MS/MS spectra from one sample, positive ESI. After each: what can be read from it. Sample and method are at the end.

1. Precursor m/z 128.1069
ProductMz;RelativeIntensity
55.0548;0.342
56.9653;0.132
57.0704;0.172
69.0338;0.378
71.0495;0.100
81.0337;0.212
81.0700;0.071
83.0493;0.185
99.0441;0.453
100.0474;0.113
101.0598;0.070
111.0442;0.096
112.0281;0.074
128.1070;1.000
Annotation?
Composition C7H14NO+; not identified further. Confidence 0.99. RT 0.8 min.
Annotated peaks: 55.0548 C4H7+ (C3H7NO lost); 57.0704 C4H9+ (C3H5NO lost); 69.0338 C4H5O+ (C3H9N lost); 71.0495 C4H7O+ (C3H7N lost); 81.0700 C6H9+ (CH5NO lost); 83.0493 C5H7O+ (C2H7N lost); 128.1070 C7H14NO+ precursor

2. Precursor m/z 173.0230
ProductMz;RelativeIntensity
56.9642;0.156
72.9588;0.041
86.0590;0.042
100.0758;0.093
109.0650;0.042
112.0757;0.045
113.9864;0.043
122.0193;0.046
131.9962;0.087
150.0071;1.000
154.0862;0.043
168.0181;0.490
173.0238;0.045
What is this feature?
Ion formula probably C10H5O3+. Possibly formed in the source. Some main peaks are unassigned, so the spectrum may be mixed. RT 0.9 min.

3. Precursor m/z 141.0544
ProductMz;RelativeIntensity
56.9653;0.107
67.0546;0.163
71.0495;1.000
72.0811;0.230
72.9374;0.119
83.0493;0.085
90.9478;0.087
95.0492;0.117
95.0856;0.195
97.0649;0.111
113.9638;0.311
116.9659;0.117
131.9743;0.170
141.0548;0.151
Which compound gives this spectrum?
C7H9O3+; most likely C7H8O3 as [M+H]+. No structure assigned. Confidence 0.73. RT 0.9 min.
Annotated peaks: 67.0546 C5H7+ (C2H2O3 lost); 71.0495 C4H7O+ (C3H2O2 lost); 83.0493 C5H7O+ (C2H2O2 lost); 95.0492 C6H7O+ (CH2O2 lost); 97.0649 C6H9O+ (CO2 lost); 141.0548 C7H9O3+ precursor

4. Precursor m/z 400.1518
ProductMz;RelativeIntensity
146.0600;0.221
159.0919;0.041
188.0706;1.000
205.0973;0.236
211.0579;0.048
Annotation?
Candidate ion formulas, none certain: C20H22N3O6+ 0.10. RT 0.9 min.

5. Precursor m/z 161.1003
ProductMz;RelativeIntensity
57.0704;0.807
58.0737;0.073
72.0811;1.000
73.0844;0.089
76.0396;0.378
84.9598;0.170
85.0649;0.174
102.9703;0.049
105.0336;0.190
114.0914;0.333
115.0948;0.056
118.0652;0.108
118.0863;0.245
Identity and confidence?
C7H14NO3+; most likely C7H13NO3 as [M+H]+. No structure assigned. The selected precursor is its M+1 isotope peak. Confidence 0.92. RT 0.9 min.

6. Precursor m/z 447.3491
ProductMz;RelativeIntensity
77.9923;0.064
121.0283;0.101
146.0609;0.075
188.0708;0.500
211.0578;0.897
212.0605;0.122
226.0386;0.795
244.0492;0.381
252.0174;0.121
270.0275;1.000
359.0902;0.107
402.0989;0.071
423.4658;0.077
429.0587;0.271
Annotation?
Ion formula probably C28H47O4+. A better scan would help confirm this. Some main peaks are unassigned, so the spectrum may be mixed. RT 0.9 min.

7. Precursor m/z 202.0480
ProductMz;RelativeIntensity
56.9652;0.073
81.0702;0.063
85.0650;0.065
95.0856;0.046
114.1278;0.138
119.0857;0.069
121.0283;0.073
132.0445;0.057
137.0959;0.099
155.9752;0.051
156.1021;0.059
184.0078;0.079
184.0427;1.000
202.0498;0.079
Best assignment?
Unknown. RT 0.9 min.

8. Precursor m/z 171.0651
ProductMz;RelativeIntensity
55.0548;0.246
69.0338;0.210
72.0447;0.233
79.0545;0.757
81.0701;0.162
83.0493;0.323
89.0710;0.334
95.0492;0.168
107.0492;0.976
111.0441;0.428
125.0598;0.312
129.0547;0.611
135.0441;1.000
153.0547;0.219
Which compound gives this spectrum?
Tentatively 3,4-dihydroxyphenylglycol, OCC(O)c1ccc(O)c(O)c1 (C8H10O4, [M+H]+). Confidence 0.62. RT 0.9 min.
Annotated peaks: 55.0548 C4H7+; 69.0338 C4H5O+; 79.0545 C6H7+ (C2H4O4 lost); 81.0701 C6H9+ (C2H2O4 lost); 83.0493 C5H7O+ (C3H4O3 lost); 95.0492 C6H7O+ (C2H4O3 lost); 107.0492 C7H7O+ (CH2O2 + H2O lost); 111.0441 C6H7O2+ (C2H4O2 lost); 125.0598 C7H9O2+ (CH2O2 lost); 129.0547 C6H9O3+ (C2H2O lost); 135.0441 C8H7O2+ (2 H2O lost); 153.0547 C8H9O3+ (H2O lost)
Chance of each structure for C8H10O4 [M+H]+: 3,4-dihydroxyphenylglycol, OCC(O)c1ccc(O)c(O)c1, p=62%; 1,6-Dihydroxy-4-methylcyclohexa-2,4-diene-1-carboxylic acid, CC1=CC(O)C(O)(C(=O)O)C=C1, p=8%; 1,6-dihydroxy-2-methylcyclohexa-2,4-dienecarboxylic acid, CC1=CC=CC(O)C1(O)C(=O)O, p=4%; something else, p=26%

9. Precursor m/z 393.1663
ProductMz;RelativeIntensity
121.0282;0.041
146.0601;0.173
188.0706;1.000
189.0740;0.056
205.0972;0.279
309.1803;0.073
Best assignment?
Candidate ion formulas, none certain: C19H25N2O7+ 0.23. RT 0.9 min.

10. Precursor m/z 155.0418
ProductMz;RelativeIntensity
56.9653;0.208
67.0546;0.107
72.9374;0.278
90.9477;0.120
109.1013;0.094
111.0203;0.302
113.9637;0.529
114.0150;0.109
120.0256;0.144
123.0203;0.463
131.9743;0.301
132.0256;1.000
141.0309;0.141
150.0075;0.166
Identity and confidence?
Unknown. RT 0.9 min.

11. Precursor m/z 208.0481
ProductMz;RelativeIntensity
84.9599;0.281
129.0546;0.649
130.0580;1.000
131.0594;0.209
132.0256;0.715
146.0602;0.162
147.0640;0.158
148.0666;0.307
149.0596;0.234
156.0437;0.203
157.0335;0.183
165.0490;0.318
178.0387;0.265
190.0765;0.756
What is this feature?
Mass differences fit CH2O to 178.0387. RT 1.0 min.

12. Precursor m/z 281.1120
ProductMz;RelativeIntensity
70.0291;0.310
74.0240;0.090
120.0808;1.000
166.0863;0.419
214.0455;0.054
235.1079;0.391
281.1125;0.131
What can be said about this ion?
Tentatively beta-aspartyl-phenylalanine, NC(CC(=O)NC(Cc1ccccc1)C(=O)O)C(=O)O (C13H16N2O5, [M+H]+). Confidence 0.62. RT 1.0 min.
Annotated peaks: 70.0291 C3H4NO+; 74.0240 C2H4NO2+; 120.0808 C8H10N+; 166.0863 C9H12NO2+; 235.1079 C12H15N2O3+ (CH2O2 lost); 281.1125 C13H17N2O5+ precursor
Chance of each structure for C13H16N2O5 [M+H]+: beta-aspartyl-phenylalanine, NC(CC(=O)NC(Cc1ccccc1)C(=O)O)C(=O)O, p=62%; Asp-Phe, NC(CC(=O)O)C(=O)NC(Cc1ccccc1)C(=O)O, p=5%; something else, p=33%

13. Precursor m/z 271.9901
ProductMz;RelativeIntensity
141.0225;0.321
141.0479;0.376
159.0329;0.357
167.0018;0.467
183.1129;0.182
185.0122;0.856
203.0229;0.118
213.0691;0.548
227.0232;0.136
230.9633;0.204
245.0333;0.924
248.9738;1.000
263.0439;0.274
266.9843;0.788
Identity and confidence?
Not annotated. RT 1.0 min.

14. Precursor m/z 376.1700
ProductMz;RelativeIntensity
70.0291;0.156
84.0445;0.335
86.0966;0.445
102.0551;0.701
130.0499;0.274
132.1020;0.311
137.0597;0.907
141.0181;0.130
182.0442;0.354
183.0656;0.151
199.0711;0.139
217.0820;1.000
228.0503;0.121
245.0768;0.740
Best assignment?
[M+H]+ of C15H25N3O8; a weak lead is Leu-Asp-Glu, CC(C)CC(N)C(=O)NC(CC(=O)O)C(=O)NC(CCC(=O)O)C(=O)O or something close to it. Confidence 0.50. RT 1.0 min.
Annotated peaks: 70.0291 C3H4NO+; 84.0445 C4H6NO+; 86.0966 C5H12N+; 102.0551 C4H8NO2+; 130.0499 C5H8NO3+; 132.1020 C6H14NO2+; 137.0597 C8H9O2+; 141.0181 C6H5O4+; 182.0442 C8H8NO4+; 183.0656 C9H11O4+; 199.0711 C8H11N2O4+; 217.0820 C8H13N2O5+; 228.0503 C9H10NO6+; 245.0768 C9H13N2O6+

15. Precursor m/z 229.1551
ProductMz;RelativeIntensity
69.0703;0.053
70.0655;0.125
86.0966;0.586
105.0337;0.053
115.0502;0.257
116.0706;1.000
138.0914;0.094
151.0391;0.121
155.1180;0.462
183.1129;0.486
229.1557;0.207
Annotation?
C11H21N2O3+; most likely C11H20N2O3 as [M+H]+. No structure assigned. Confidence 0.89. RT 1.0 min.
Annotated peaks: 69.0703 C5H9+; 70.0655 C4H8N+; 86.0966 C5H12N+; 105.0337 C7H5O+; 115.0502 C4H7N2O2+; 116.0706 C5H10NO2+; 138.0914 C8H12NO+ (C3H9NO2 lost); 155.1180 C8H15N2O+ (C3H6O2 lost); 183.1129 C9H15N2O2+ (C2H6O lost); 229.1557 C11H21N2O3+ precursor

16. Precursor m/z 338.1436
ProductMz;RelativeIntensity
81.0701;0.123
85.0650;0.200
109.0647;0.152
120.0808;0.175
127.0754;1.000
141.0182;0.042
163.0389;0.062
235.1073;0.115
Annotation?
C13H24NO9+; most likely C13H20O9 as [M+NH4]+. No structure assigned. Confidence 0.84. RT 1.0 min.
Annotated peaks: 81.0701 C6H9+; 85.0650 C5H9O+; 109.0647 C7H9O+; 127.0754 C7H11O2+; 141.0182 C6H5O4+; 163.0389 C9H7O3+

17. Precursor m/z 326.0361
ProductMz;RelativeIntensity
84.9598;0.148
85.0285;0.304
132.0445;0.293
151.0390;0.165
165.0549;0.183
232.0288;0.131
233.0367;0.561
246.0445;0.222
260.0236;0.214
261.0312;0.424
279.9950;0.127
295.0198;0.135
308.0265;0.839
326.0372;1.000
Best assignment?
[M+H]+ of C11H11N5O3S2, probably Urothion, CSc1c(C(O)CO)sc2nc3nc(N)[nH]c(=O)c3nc12. Confidence 0.74. RT 1.0 min.
Annotated peaks: 85.0285 C4H5O2+; 132.0445 C8H6NO+; 151.0390 C8H7O3+; 232.0288 C9H6N5OS+ (C2H6O2S lost); 233.0367 C9H7N5OS+•; 246.0445 C10H8N5OS+ (CH4O2S lost); 260.0236 C10H6N5O2S+ (CH6OS lost); 261.0312 C10H7N5O2S+•; 279.9950 C9H6N5O2S2+ (C2H6O lost); 295.0198 C10H9N5O2S2+•; 308.0265 C11H10N5O2S2+ (H2O lost); 326.0372 C11H12N5O3S2+ precursor
Chance of each structure for C11H11N5O3S2 [M+H]+: Urothion, CSc1c(C(O)CO)sc2nc3nc(N)[nH]c(=O)c3nc12, p=74%; something else, p=26%

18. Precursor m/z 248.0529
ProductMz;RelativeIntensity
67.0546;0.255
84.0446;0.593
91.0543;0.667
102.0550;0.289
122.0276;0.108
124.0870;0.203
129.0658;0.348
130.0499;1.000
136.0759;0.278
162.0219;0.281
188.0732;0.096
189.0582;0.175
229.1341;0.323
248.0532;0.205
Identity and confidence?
Ion formula probably C10H11NNaO5+. This ion alone may not settle the call. Confidence 0.89. RT 1.0 min.
Annotated peaks: 67.0546 C5H7+; 84.0446 C4H6NO+; 91.0543 C7H7+; 102.0550 C4H8NO2+; 130.0499 C5H8NO3+; 136.0759 C8H10NO+; 248.0532 C10H11NNaO5+ precursor

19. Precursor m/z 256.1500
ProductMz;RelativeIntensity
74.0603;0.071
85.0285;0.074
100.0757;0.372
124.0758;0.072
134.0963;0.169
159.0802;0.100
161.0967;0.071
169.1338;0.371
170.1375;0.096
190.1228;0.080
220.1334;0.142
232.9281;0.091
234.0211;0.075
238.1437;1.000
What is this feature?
Low-mass fragments fit 169.1338 C9H17N2O+, 74.0603 C3H8NO+. RT 1.0 min.

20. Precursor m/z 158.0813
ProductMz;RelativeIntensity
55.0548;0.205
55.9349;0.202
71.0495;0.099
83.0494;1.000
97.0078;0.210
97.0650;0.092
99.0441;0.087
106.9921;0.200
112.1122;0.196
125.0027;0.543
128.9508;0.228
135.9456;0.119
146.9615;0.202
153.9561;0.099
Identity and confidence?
Composition C7H12NO3+; not identified further. Some main peaks are unassigned, so the spectrum may be mixed. RT 1.1 min.

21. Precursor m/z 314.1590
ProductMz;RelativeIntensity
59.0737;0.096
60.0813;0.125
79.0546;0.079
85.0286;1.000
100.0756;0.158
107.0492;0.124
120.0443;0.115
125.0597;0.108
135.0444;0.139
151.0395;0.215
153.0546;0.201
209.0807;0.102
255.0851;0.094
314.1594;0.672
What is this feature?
A weak lead: CAR 8:3;O2, C15H23NO6, [M+H]+. Confidence 0.59. RT 1.1 min.
Annotated peaks: 60.0813 C3H10N+; 79.0546 C6H7+; 85.0286 C4H5O2+; 100.0756 C5H10NO+; 107.0492 C7H7O+; 120.0443 C7H6NO+; 125.0597 C7H9O2+; 135.0444 C8H7O2+; 151.0395 C8H7O3+; 153.0546 C8H9O3+; 209.0807 C11H13O4+; 314.1594 C15H24NO6+ precursor

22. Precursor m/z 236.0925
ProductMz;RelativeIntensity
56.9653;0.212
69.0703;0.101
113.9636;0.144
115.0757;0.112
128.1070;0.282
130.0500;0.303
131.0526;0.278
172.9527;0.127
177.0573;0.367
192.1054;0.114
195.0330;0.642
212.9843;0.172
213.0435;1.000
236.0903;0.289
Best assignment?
Ion formula probably C12H14NO4+. A better scan would help confirm this. Some main peaks are unassigned, so the spectrum may be mixed. RT 1.1 min.

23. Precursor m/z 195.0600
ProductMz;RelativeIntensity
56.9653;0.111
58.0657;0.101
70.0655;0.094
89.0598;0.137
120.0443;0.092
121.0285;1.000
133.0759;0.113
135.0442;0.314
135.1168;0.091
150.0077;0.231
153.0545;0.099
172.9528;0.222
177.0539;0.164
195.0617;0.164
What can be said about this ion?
Low-mass fragments fit 133.0759 C8H9N2+, 70.0655 C4H8N+. RT 1.1 min.

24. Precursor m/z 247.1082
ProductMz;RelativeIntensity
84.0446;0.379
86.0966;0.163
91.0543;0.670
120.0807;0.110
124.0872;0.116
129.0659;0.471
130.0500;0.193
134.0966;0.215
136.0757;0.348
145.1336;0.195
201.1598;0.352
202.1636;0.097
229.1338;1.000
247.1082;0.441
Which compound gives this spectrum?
Composition C13H15N2O3+; not identified further. Confidence 0.97. RT 1.1 min.
Annotated peaks: 84.0446 C4H6NO+; 91.0543 C7H7+; 120.0807 C8H10N+; 129.0659 C5H9N2O2+; 130.0500 C5H8NO3+; 134.0966 C9H12N+; 136.0757 C8H10NO+; 247.1082 C13H15N2O3+ precursor

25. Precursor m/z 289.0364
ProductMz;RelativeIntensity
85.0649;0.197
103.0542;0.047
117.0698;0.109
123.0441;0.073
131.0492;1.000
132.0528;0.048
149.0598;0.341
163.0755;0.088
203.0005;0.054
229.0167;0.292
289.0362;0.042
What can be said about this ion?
C11H13O7S+; most likely C11H12O7S as [M+H]+. No structure assigned. Confidence 0.75. RT 1.2 min.
Annotated peaks: 85.0649 C5H9O+; 103.0542 C8H7+; 117.0698 C9H9+; 123.0441 C7H7O2+; 131.0492 C9H7O+; 149.0598 C9H9O2+; 163.0755 C10H11O2+; 203.0005 C7H7O5S+ (C4H6O2 lost); 229.0167 C9H9O5S+ (C2H4O2 lost); 289.0362 C11H13O7S+ precursor
Chance of each structure: O=C1CCC(Cc2ccc(O)c(OS(=O)(=O)O)c2)O1 as [M+H]+, p=5%; O=C1CCC(Cc2ccc(OS(=O)(=O)O)c(O)c2)O1 as [M+H]+, p=3%; 4-hydroxy-5-(4-hydroxy-3-sulfooxyphenyl)pentanoic acid, O=C(O)CCC(O)Cc1ccc(O)c(OS(=O)(=O)O)c1 as [M+H-H2O]+, p=3%; something else, p=89%

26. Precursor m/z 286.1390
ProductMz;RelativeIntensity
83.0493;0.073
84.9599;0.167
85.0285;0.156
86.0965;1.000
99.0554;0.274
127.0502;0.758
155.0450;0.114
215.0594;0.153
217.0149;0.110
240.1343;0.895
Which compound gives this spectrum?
C12H20N3O5+; most likely C12H19N3O5 as [M+H]+. No structure assigned. Confidence 0.70. RT 1.2 min.
Annotated peaks: 83.0493 C5H7O+; 85.0285 C4H5O2+; 86.0965 C5H12N+; 99.0554 C4H7N2O+; 127.0502 C5H7N2O2+; 155.0450 C6H7N2O3+; 240.1343 C11H18N3O3+ (CH2O2 lost)

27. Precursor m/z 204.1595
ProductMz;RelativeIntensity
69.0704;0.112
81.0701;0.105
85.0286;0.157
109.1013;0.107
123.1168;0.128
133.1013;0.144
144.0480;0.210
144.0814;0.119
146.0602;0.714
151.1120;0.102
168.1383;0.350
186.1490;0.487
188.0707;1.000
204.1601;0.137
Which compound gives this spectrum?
Ion formula probably C10H22NO3+. Some main peaks are unassigned, so the spectrum may be mixed. RT 1.2 min.

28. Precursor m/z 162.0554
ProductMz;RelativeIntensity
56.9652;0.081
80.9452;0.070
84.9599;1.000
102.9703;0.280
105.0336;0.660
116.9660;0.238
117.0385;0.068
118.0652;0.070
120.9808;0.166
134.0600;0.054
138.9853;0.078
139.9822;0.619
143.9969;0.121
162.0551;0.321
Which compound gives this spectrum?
Ion formula probably C9H8NO2+. Some main peaks are unassigned, so the spectrum may be mixed. RT 1.2 min.

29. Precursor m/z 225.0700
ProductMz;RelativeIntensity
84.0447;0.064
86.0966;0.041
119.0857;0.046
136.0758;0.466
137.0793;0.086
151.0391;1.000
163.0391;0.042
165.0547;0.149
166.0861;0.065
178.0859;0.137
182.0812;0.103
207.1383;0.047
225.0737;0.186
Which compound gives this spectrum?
Low-mass fragments fit 136.0758 C8H10NO+, 84.0447 C4H6NO+. RT 1.2 min.

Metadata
Organism or sample type: Homo sapiens
MS platform: Q Exactive
Preparation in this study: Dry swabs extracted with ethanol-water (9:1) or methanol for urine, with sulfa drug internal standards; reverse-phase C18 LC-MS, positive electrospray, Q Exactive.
Extract: methanol
Material: urine
Method: C18 positive ESI, Q Exactive
Clinical group: healthy
Project: Amerindians UrbanizationGradient
Tags: feces, urine, skin, urban
